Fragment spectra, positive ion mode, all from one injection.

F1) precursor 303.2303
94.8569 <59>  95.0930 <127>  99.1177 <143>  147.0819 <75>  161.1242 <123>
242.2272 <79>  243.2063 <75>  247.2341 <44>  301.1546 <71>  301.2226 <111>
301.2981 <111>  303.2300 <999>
Composition C18H32NaO2+; not identified further. This ion alone may not settle the call. RT 9.6 min.

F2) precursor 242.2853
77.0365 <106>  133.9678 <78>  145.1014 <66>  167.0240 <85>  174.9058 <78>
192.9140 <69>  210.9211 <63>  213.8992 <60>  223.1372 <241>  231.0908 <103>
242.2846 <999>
Best ion formula, uncertain: C16H36N+. A better scan would help confirm this. RT 9.6 min.

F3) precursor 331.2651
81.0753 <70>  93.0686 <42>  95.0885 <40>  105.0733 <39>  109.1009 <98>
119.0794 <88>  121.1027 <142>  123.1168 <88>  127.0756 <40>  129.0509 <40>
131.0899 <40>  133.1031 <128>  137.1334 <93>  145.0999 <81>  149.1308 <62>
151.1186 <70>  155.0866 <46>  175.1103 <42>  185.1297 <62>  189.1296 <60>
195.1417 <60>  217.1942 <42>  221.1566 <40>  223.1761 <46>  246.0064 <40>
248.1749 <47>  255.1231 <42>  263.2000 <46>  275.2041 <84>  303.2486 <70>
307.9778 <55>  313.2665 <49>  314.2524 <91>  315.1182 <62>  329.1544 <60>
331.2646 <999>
Best ion formula, uncertain: C22H35O2+. A better scan would help confirm this. RT 9.6 min.

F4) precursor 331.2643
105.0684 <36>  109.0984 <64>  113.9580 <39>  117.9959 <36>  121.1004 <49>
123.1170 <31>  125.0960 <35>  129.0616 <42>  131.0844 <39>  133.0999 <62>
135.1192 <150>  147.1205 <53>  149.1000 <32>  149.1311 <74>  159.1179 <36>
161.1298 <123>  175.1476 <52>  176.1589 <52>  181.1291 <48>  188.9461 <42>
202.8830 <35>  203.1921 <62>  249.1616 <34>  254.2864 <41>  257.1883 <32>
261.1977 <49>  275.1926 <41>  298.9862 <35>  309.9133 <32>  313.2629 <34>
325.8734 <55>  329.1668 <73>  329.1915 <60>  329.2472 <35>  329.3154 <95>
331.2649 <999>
Composition C22H35O2+; not identified further. A better scan would help confirm this. RT 9.7 min.

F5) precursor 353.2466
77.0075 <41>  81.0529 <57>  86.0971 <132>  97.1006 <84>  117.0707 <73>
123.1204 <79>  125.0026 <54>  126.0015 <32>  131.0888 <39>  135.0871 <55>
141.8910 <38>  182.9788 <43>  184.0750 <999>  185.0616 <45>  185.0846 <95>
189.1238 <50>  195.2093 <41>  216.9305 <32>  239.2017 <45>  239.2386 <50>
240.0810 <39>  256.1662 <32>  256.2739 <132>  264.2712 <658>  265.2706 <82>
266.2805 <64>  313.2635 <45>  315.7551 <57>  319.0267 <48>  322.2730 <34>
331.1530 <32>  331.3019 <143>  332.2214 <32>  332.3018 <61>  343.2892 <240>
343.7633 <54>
Low-mass fragments fit 117.0707 C9H9+, 86.0971 C5H12N+. RT 9.7 min.

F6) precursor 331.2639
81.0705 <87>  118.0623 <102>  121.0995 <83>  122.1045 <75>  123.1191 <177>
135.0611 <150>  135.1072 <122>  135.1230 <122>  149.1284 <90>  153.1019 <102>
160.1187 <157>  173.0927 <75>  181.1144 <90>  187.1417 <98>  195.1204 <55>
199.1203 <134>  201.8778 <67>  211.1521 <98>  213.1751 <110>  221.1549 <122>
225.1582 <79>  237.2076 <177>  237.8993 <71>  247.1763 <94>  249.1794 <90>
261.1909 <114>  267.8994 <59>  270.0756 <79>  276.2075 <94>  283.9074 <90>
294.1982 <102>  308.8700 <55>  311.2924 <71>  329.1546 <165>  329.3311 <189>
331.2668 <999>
Low-mass fragments fit 81.0705 C6H9+. RT 9.7 min.

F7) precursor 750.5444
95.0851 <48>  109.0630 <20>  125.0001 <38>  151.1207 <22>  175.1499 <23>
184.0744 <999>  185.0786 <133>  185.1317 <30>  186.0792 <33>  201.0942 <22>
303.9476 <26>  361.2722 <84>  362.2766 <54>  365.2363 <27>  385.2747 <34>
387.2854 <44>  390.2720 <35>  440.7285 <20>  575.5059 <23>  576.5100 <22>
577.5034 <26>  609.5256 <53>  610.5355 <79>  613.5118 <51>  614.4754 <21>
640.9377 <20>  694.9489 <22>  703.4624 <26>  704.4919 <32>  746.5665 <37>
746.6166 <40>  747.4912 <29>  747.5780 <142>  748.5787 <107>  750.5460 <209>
Best ion formula, uncertain: C43H77NO7P+. Confidence 0.76. RT 9.8 min.
Peaks: 95.0851 C7H11+; 184.0744 C5H15NO4P+; 609.5256 C41H69O3+ loss of C2H8NO4P; 610.5355 C37H73NO3P+ loss of C6H4O4; 750.5460 C43H77NO7P+ (precursor)

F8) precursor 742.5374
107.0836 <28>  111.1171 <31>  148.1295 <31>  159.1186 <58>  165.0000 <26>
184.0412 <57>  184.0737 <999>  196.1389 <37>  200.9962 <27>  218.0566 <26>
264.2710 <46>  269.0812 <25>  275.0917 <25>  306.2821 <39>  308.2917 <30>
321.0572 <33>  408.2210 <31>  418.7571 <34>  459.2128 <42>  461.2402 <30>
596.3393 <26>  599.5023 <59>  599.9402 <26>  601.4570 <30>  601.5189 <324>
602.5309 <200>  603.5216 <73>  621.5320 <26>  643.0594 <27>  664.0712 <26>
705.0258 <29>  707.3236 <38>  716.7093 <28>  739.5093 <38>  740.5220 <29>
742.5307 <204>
Best ion formula, uncertain: C41H77NO8P+. Confidence 0.88. RT 9.8 min.
Peaks: 184.0737 C5H15NO4P+; 599.5023 C39H67O4+ loss of C2H10NO4P; 601.5189 C39H69O4+ loss of C2H8NO4P; 602.5309 C35H73NO4P+ loss of C6H4O4

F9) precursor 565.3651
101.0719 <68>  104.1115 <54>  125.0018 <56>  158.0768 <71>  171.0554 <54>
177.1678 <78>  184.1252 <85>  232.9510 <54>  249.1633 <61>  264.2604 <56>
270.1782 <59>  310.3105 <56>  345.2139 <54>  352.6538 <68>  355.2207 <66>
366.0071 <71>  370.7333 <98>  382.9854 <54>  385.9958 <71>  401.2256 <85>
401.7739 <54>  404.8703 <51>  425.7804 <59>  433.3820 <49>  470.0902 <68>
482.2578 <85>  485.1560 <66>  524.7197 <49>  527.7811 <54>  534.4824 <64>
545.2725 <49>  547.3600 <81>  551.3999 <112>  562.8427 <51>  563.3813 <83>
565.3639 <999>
Best ion formula, uncertain: C29H54N2NaO5S+. This ion alone may not settle the call. RT 9.8 min.

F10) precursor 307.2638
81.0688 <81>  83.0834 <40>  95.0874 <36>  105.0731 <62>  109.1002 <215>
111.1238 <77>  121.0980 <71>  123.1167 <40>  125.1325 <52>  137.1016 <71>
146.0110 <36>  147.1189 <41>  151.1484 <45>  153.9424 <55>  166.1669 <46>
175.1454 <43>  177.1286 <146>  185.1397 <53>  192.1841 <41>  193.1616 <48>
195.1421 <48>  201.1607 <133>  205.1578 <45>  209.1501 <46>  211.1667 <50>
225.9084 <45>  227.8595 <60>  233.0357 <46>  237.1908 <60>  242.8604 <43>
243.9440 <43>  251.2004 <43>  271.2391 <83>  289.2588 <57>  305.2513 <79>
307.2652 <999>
Composition C20H35O2+; not identified further. RT 9.8 min.

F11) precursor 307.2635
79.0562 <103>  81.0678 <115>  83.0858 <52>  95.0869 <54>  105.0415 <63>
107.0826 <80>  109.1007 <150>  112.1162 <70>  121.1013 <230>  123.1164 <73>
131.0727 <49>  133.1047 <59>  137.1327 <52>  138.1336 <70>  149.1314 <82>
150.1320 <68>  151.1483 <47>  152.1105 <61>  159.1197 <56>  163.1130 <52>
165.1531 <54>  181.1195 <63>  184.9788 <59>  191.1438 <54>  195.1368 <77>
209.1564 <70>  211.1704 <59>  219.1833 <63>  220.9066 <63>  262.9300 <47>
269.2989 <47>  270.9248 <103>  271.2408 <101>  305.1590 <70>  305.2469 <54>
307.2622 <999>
Composition C20H35O2+; not identified further. RT 9.9 min.

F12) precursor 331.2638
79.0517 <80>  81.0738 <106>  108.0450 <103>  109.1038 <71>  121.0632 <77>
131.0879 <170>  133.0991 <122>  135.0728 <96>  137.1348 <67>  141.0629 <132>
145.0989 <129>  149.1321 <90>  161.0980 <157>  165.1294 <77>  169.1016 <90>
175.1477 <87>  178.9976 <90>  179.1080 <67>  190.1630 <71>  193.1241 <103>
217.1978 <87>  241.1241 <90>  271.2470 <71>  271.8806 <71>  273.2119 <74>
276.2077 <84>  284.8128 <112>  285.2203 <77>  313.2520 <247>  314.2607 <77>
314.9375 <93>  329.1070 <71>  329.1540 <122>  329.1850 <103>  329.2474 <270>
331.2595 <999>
Low-mass fragments fit 108.0450 C6H6NO+. RT 9.9 min.

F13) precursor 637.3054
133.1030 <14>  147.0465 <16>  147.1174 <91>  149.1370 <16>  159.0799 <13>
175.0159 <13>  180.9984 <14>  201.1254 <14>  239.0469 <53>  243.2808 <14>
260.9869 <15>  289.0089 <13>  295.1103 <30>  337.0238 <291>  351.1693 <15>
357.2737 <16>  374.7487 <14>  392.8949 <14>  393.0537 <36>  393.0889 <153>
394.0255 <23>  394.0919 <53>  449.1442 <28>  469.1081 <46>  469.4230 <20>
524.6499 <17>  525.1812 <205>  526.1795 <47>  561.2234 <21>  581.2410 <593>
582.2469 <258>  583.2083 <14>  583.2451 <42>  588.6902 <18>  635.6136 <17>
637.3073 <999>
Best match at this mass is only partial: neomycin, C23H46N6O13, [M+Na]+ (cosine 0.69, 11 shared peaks). Low-mass fragments fit 147.1174 C11H15+. RT 9.9 min.

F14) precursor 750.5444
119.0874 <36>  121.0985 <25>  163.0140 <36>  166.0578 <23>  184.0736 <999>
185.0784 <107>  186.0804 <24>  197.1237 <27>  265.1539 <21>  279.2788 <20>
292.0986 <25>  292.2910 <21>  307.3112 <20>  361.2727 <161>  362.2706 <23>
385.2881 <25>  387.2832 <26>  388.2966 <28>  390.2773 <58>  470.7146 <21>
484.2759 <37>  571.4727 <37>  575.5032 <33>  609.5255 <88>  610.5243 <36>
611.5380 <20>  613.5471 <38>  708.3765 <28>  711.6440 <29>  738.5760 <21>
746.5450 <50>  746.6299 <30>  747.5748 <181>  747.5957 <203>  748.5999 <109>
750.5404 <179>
Best ion formula, uncertain: C43H77NO7P+. Confidence 0.76. RT 10.0 min.
Peaks: 184.0736 C5H15NO4P+; 390.2773 C20H41NO4P+; 609.5255 C41H69O3+ loss of C2H8NO4P; 750.5404 C43H77NO7P+ (precursor)

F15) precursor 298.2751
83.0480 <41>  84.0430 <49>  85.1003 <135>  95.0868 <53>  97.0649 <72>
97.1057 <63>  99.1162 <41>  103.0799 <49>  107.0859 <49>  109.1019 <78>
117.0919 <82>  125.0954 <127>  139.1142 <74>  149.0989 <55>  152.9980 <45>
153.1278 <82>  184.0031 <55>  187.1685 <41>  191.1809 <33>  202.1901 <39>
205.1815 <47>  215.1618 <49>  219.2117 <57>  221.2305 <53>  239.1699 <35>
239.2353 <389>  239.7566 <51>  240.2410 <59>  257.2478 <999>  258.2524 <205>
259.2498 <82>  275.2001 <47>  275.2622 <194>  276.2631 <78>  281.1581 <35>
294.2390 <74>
Composition C18H36NO2+; not identified further. A better scan would help confirm this. Confidence 0.92. RT 10.0 min.
Peaks: 97.0649 C6H9O+; 99.1162 C7H15+ loss of C11H21NO2; 107.0859 C8H11+ loss of C10H25NO2; 109.1019 C8H13+ loss of C10H23NO2; 117.0919 C6H13O2+ loss of C12H23N; 125.0954 C8H13O+ loss of C10H23NO; 153.1278 C10H17O+ loss of C8H19NO; 219.2117 C16H27+ loss of C2H9NO2; 257.2478 C16H33O2+ loss of C2H3N

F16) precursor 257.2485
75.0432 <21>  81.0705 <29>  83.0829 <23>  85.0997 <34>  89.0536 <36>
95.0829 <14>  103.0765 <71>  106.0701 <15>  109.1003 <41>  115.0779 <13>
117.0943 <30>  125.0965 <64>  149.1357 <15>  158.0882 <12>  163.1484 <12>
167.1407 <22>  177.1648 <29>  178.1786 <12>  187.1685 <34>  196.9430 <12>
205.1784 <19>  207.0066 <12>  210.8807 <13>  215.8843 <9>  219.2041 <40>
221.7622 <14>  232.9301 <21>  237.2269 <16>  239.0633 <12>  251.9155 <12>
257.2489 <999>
Best ion formula, uncertain: C16H33O2+. RT 10.0 min.

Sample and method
Sample origin: Mus musculus
Mass spectrometer: maXis
Study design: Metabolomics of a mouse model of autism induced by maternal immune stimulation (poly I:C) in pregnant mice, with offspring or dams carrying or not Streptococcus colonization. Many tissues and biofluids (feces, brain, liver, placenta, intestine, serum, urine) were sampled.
Sample metadata: material: fetal intestine; treatment: poly I:C, no Streptococcus
Project: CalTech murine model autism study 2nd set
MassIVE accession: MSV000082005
